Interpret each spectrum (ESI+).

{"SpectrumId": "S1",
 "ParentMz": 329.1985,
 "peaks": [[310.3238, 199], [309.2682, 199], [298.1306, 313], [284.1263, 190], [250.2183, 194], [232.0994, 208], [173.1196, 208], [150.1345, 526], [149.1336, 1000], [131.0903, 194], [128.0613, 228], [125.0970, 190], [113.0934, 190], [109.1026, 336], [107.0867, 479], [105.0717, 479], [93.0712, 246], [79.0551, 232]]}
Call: Low-mass fragments fit 149.1336 C11H17+, 125.0970 C8H13O+, 109.1026 C8H13+, 107.0867 C8H11+, 93.0712 C7H9+, 79.0551 C6H7+. Formula: undetermined. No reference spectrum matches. RT 3.8 min.

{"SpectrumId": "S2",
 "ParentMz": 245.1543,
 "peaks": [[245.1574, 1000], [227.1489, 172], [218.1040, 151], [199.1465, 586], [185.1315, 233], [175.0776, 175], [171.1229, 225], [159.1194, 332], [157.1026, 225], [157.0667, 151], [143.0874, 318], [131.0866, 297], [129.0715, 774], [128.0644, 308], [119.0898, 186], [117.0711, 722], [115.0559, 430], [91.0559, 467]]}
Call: Low-mass fragments fit 157.1026 C12H13+, 131.0866 C10H11+, 129.0715 C10H9+, 117.0711 C9H9+. Formula: undetermined. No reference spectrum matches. RT 3.8 min.

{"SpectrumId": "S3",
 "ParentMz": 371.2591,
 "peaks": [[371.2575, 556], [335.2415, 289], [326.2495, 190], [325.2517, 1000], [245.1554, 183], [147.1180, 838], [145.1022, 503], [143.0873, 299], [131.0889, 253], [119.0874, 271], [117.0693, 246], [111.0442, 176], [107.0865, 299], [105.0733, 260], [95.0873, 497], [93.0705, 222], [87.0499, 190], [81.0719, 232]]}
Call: Low-mass fragments fit 147.1180 C11H15+, 145.1022 C11H13+, 107.0865 C8H11+, 93.0705 C7H9+. Formula: undetermined. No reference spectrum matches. RT 3.8 min.

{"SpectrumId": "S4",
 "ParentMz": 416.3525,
 "peaks": [[416.3533, 1000, "C27H46NO2+ (precursor)"], [414.3277, 33], [399.3414, 35], [398.3423, 153, "C27H44NO+ (H2O lost)"], [273.2235, 83, "C19H29O+"], [255.2122, 92, "C19H27+"], [162.1391, 34], [161.1341, 225, "C12H17+"], [159.1209, 36], [147.1183, 46, "C11H15+"], [135.1166, 29], [135.0831, 31], [120.0866, 34], [119.0865, 496, "C9H11+"], [107.0865, 92, "C8H11+"], [91.0553, 48, "C7H7+"], [85.0647, 31, "C5H9O+"], [81.0712, 29, "C6H9+"]]}
Call: [M+H]+ of C27H45NO2; probably Tomatidine, CC1CCC2(NC1)OC1CC3C4CCC5CC(O)CCC5(C)C4CCC3(C)C1C2C or a near isomer. RT 3.8 min.
Structure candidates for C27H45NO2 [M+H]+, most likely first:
  Tomatidine, CC1CCC2(NC1)OC1CC3C4CCC5CC(O)CCC5(C)C4CCC3(C)C1C2C, p=47%
  CC1=C(CCC(C)CN)OC2CC3C4CCC5CC(O)CCC5(C)C4CCC3(C)C12, p=6%
  none of these, p=47%

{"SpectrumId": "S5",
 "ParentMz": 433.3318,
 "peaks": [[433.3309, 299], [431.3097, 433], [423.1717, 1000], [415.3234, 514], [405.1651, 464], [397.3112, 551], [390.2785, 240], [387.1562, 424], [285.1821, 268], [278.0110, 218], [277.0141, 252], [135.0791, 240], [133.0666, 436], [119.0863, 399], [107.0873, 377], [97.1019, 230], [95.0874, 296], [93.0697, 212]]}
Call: The ion is C27H45O4+. Much of the strong signal is not assigned to this ion. RT 3.8 min.

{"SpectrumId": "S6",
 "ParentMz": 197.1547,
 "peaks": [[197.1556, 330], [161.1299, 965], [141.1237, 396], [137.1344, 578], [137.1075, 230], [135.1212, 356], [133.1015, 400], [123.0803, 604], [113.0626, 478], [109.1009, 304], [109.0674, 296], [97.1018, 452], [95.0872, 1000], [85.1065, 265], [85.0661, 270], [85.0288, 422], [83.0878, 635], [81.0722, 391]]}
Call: Ion formula probably C12H21O2+. Much of the strong signal is not assigned to this ion. RT 3.9 min.

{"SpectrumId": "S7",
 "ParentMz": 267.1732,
 "peaks": [[254.1676, 91], [251.1931, 54], [231.1755, 71], [221.1909, 54], [215.1798, 91], [195.1396, 91], [168.0593, 95], [165.0122, 89], [152.1329, 113], [151.0823, 78], [136.1147, 61], [135.1112, 63], [118.9213, 54], [118.0779, 132, "C9H10+•"], [116.9945, 188], [111.1220, 89], [98.9849, 1000, "H4O4P+"], [80.0500, 65]]}
Call: Ion formula probably C12H28O4P+. RT 3.9 min.
Structure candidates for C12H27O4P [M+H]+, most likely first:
  Tributyl phosphate, CCCCOP(=O)(OCCCC)OCCCC, p=26%
  none of these, p=74%

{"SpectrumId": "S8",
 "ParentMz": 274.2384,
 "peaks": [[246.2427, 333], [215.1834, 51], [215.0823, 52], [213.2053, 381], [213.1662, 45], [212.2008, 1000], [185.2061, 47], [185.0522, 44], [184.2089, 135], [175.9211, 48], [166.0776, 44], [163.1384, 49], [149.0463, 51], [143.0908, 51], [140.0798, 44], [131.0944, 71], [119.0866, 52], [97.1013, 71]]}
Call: Low-mass fragments fit 97.1013 C7H13+. Formula: undetermined. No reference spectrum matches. RT 3.9 min.

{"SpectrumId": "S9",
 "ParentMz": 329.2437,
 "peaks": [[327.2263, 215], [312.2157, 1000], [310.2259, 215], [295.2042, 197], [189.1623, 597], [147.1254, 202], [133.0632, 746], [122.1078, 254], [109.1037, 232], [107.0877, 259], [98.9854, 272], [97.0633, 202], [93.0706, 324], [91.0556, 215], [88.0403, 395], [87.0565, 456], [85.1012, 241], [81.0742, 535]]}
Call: The ion is C17H33N2O4+. RT 3.9 min.

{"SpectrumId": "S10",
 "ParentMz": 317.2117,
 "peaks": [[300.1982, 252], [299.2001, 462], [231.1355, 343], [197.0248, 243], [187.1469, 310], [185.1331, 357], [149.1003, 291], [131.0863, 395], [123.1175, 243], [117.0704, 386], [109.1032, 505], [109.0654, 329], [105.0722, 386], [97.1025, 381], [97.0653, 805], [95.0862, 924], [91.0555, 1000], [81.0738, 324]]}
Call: Candidate ion formulas, none certain: C20H29O3+ (51% of fragment height). Assuming C20H29O3+: fragment formulas: 185.1331 C14H17+, 131.0863 C10H11+, 123.1175 C9H15+, 117.0704 C9H9+, 109.0654 C7H9O+, 97.1025 C7H13+, 97.0653 C6H9O+, 95.0862 C7H11+, 91.0555 C7H7+. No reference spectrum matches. RT 4.0 min.

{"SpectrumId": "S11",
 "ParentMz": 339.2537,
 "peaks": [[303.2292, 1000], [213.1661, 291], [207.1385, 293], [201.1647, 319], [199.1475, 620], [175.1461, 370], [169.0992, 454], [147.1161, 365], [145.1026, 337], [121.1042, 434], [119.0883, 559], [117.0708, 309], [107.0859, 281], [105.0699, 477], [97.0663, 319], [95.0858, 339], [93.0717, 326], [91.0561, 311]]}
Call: The ion is C20H35O4+. RT 4.0 min.

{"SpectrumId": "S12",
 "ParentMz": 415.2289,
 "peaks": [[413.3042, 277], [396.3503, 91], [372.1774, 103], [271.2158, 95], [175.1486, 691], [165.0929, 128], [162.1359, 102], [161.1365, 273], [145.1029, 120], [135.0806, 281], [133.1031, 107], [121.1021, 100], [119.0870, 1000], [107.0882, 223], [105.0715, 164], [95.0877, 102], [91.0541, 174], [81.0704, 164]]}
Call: Low-mass fragments fit 165.0929 C10H13O2+, 145.1029 C11H13+, 121.1021 C9H13+, 119.0870 C9H11+, 91.0541 C7H7+, 81.0704 C6H9+. Formula: undetermined. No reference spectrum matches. RT 4.0 min.

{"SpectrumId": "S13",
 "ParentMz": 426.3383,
 "peaks": [[426.3390, 1000, "C28H44NO2+ (precursor)"], [424.3222, 122], [411.3235, 14], [365.2275, 14], [310.2541, 24, "C22H32N+"], [239.1500, 12], [227.1724, 13], [189.1527, 22, "C13H19N+•"], [176.1454, 35, "C12H18N+"], [175.1321, 18], [172.1114, 14], [163.1369, 15, "C11H17N+•"], [162.1293, 115, "C11H16N+"], [151.1296, 14], [150.1294, 81, "C10H16N+"], [149.1186, 18], [124.1121, 29, "C8H14N+"], [121.0949, 17]]}
Call: Ion formula probably C28H44NO2+. RT 4.0 min.

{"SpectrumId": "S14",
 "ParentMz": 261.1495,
 "peaks": [[177.0548, 209, "C10H9O3+ (C6H12 lost)"], [173.0604, 103, "C11H9O2+ (C5H12O lost)"], [173.0401, 161], [167.0835, 151], [159.0438, 182], [150.0644, 110], [149.0961, 130, "C10H13O+"], [149.0596, 353, "C9H9O2+"], [145.0623, 139], [143.0536, 101], [131.0851, 137], [131.0497, 1000, "C9H7O+"], [128.0572, 125], [121.0292, 192, "C7H5O2+"], [105.0706, 396, "C8H9+"], [103.0548, 269, "C8H7+"], [95.0886, 115], [83.0879, 331]]}
Call: Ion C16H21O3+, likely [M+H]+ of C16H20O3; structure open. RT 4.0 min.

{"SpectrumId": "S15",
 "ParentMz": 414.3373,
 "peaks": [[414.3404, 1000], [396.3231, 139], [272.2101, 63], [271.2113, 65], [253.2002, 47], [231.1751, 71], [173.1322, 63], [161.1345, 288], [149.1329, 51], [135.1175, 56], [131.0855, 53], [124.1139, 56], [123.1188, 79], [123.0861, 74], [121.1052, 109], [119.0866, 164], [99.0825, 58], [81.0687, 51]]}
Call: The ion is C27H44NO2+. RT 4.0 min.

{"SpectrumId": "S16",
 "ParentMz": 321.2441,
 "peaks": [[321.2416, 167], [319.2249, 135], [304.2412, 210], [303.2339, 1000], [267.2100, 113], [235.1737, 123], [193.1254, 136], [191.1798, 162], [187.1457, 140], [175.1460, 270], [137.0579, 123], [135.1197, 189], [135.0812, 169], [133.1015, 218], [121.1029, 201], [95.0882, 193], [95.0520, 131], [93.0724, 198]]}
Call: The ion is C20H33O3+. RT 4.0 min.

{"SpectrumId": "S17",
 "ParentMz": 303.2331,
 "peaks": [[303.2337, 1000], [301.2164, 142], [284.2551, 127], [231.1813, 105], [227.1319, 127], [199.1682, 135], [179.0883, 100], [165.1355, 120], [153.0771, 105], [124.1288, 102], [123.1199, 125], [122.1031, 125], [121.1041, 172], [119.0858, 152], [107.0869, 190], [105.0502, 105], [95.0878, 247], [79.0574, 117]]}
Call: The ion is C20H31O2+. RT 4.0 min.

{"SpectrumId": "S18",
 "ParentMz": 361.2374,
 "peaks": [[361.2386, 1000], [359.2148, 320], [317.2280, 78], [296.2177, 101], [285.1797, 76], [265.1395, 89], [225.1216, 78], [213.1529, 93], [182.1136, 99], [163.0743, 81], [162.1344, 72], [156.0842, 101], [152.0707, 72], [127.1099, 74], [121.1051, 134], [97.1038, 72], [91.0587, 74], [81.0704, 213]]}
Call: Ion formula probably C20H34NaO4+. Another ion of the same compound would help confirm this. RT 4.0 min.

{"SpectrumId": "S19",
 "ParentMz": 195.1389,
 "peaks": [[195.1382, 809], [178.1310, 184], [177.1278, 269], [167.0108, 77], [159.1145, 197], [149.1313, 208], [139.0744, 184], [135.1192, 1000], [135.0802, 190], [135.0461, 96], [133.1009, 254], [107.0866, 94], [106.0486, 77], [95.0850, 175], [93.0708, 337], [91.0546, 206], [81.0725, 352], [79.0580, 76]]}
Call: The ion is C12H19O2+. This scan alone may not settle the call. RT 4.1 min.

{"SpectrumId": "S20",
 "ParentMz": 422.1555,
 "peaks": [[422.1564, 1000, "C20H25FN3O4S+ (precursor)"], [344.1760, 59, "C19H24N2O4+•"], [342.1620, 95, "C19H21FN3O2+ (CH4O2S lost)"], [328.1493, 55], [285.1600, 47], [284.1566, 188, "C17H19FN3+"], [282.1437, 69], [271.1437, 85], [270.1411, 541, "C16H17FN3+"], [268.1257, 95, "C16H15FN3+"], [256.1251, 131, "C15H15FN3+"], [255.1165, 75], [254.1094, 191, "C15H13FN3+"], [242.1105, 120, "C14H13FN3+"], [241.1042, 98], [240.0927, 47], [201.0854, 43], [199.0735, 51, "C8H11N2O4+"]]}
Call: Tentatively CC(C)c1nc(N(C)S(C)(=O)=O)nc(-c2ccc(F)cc2)c1C=CC1OCCO1 or a related isomer (C20H24FN3O4S, [M+H]+). RT 4.1 min.

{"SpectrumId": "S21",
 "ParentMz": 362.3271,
 "peaks": [[362.3286, 1000, "C20H44NO4+ (precursor)"], [360.3085, 42], [360.2334, 22], [345.3192, 19], [300.2906, 156, "C18H38NO2+ (C2H6O2 lost)"], [285.2216, 20], [257.2658, 24], [256.2653, 273, "C16H34NO+"], [212.2340, 29], [167.0692, 19], [146.1173, 43], [132.1012, 69], [121.1000, 19], [119.0892, 21], [108.0928, 21], [102.0934, 24], [88.0768, 85, "C4H10NO+"], [85.1035, 20]]}
Call: Ion formula probably C20H44NO4+. RT 4.1 min.

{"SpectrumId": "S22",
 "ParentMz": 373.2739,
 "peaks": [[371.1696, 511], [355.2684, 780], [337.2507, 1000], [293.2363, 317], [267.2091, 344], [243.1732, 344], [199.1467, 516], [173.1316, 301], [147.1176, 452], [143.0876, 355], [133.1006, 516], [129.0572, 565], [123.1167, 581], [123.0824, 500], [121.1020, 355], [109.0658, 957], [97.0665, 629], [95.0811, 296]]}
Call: Ion formula probably C24H37O3+. RT 4.1 min.

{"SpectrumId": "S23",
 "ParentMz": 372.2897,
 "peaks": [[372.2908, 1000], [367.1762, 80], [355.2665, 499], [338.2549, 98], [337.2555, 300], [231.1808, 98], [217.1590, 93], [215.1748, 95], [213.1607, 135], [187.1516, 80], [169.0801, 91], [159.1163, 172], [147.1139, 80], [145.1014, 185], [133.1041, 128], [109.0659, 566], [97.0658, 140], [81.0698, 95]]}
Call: Ion formula probably C24H38NO2+. RT 4.1 min.

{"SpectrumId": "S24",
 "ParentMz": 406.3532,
 "peaks": [[406.3538, 1000, "C22H48NO5+ (precursor)"], [363.1938, 21], [344.3160, 120, "C20H42NO3+ (C2H6O2 lost)"], [301.2962, 49], [300.2919, 208, "C18H38NO2+"], [296.0220, 21], [256.2650, 40, "C16H34NO+"], [249.1006, 23], [229.1981, 19], [227.1455, 32], [212.2351, 26], [207.2396, 21], [207.1802, 19], [190.0940, 19], [176.1284, 56, "C8H18NO3+"], [132.1043, 84], [121.0641, 18], [107.0864, 26, "C8H11+"]]}
Call: Ion formula probably C22H48NO5+. RT 4.2 min.
Structure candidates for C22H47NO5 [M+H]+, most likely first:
  CCCCCCCCCCCCN(CCOCCO)CCOCCOCCO, p=31%
  2-amino-12,16-dimethylicosane-3,5,10,14,15-pentol, CCCCC(C)C(O)C(O)CC(C)CC(O)CCCCC(O)CC(O)C(C)N, p=3%
  none of these, p=66%

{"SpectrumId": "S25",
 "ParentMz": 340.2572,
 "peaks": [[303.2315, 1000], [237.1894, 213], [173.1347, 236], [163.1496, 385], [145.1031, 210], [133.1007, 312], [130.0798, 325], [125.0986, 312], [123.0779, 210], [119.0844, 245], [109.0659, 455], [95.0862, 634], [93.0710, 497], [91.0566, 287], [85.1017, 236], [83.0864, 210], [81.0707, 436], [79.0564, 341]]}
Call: Low-mass fragments fit 109.0659 C7H9O+, 95.0862 C7H11+, 93.0710 C7H9+, 85.1017 C6H13+, 83.0864 C6H11+, 81.0707 C6H9+. Formula: undetermined. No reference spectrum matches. RT 4.2 min.

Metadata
Organism: Homo sapiens
Instrument: maXis
Preparation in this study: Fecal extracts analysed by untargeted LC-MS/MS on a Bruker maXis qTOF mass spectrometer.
Method: maXis qTOF LC-MS/MS
Plant types per week: fewer than 5
Material: feces
Project: Feature-Based Molecular Networking Workshop - American Gut subset with metadata for plant consumption
Keywords: AMG, workshop, feature-based molecular networking
Repository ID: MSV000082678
